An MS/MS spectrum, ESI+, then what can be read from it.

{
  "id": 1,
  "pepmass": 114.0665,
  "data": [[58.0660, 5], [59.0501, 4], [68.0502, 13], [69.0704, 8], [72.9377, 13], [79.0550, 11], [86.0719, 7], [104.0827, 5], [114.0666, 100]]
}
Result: Tentative composition C4H8N3O+. tR 589 s.

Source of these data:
Organism or sample type: Mus musculus
Acquired on: Q Exactive
Preparation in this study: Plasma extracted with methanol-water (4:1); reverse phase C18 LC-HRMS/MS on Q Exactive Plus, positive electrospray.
Material: blood plasma
Extract: methanol-water (4:1)
Treatment: antibiotics
Strain: C57Bl/6j
Method: C18 positive, Q Exactive Plus
Health: healthy
Study: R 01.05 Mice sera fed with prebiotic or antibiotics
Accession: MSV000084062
